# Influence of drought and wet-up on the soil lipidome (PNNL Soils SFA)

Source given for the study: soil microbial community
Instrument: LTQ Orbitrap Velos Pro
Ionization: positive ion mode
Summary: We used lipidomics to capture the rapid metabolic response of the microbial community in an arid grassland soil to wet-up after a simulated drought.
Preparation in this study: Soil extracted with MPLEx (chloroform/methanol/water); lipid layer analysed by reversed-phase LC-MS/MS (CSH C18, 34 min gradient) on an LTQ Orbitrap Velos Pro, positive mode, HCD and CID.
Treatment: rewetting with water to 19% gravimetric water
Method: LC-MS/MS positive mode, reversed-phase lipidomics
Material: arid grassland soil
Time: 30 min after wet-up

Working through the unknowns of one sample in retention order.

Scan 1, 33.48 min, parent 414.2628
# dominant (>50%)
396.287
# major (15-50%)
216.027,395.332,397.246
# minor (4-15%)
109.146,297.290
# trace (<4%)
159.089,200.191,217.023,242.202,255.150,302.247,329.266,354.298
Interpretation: Composition C25H36NO4+; not identified further. This scan alone may not settle the call. Some main peaks are unassigned, so the spectrum may be mixed.

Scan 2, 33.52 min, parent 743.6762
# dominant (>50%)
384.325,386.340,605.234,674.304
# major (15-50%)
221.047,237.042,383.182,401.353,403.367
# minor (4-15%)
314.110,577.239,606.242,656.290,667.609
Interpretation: Tentative composition C49H88N2NaO+. This scan alone may not settle the call.

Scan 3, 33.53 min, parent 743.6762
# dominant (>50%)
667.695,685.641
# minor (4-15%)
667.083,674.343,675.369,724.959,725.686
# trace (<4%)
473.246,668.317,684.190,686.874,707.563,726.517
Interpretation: Tentative composition C49H88N2NaO+. This scan alone may not settle the call.

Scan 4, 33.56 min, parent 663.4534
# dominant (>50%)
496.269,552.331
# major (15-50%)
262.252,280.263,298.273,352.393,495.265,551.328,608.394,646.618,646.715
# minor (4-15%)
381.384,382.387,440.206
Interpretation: Composition C42H64O4P+; not identified further. Some main peaks are unassigned, so the spectrum may be mixed.

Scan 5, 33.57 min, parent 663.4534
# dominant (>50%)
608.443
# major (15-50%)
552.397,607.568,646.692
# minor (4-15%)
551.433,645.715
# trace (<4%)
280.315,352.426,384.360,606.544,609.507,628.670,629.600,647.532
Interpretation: Composition C42H64O4P+; not identified further. This scan alone may not settle the call. Some main peaks are unassigned, so the spectrum may be mixed.

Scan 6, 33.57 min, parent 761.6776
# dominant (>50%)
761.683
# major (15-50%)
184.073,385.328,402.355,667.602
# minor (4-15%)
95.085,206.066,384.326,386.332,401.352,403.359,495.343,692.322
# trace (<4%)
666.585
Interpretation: By mass alone: 95.085 C7H11+.

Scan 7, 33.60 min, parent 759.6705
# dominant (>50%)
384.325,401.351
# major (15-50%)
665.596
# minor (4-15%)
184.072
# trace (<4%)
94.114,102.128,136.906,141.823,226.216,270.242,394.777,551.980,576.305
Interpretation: Ranked ion formulas (unconfirmed): C44H92N2O5P+, score 0.20.

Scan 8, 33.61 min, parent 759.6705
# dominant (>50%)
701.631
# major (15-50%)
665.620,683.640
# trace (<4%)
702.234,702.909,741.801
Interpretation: Ranked ion formulas (unconfirmed): C51H87N2O2+, score 0.08.

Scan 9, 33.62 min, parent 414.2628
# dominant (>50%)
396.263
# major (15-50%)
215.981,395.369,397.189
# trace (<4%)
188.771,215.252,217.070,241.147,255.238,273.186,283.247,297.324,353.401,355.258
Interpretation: Composition C25H36NO4+; not identified further. This scan alone may not settle the call. Some main peaks are unassigned, so the spectrum may be mixed.

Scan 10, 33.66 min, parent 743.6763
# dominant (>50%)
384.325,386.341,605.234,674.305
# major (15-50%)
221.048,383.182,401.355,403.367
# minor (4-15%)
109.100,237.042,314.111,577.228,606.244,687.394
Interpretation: Tentative composition C49H88N2NaO+. This scan alone may not settle the call.

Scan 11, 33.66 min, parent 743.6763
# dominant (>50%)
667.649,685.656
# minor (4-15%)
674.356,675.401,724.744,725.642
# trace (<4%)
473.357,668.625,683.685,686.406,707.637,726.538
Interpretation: Tentative composition C49H88N2NaO+. This scan alone may not settle the call.

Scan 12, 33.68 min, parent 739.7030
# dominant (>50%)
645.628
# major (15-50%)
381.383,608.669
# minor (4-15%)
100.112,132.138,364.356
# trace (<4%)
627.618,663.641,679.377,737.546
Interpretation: Ranked ion formulas (unconfirmed): C49H91N2O2+, score 0.58. Assuming C49H91N2O2+: peaks explained: 645.628 C42H81N2O2+, 608.669 C41H86NO+, 381.383 C24H49N2O+, 364.356 C24H46NO+, 132.138 C7H18NO+, 100.112 C6H14N+.

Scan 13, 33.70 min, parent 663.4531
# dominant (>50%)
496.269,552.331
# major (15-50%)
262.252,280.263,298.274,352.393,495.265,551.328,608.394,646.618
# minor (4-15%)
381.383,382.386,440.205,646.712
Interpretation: Composition C42H64O4P+; not identified further. Some main peaks are unassigned, so the spectrum may be mixed.

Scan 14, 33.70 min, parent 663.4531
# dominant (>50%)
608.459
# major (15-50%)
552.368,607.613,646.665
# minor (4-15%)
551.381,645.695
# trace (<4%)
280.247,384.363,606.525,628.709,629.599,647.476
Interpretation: Composition C42H64O4P+; not identified further. This scan alone may not settle the call. Some main peaks are unassigned, so the spectrum may be mixed.

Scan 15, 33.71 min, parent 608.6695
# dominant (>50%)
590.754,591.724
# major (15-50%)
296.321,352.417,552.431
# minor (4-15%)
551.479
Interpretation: Reads as inorganic or metal-containing ion. This scan alone may not settle the call.
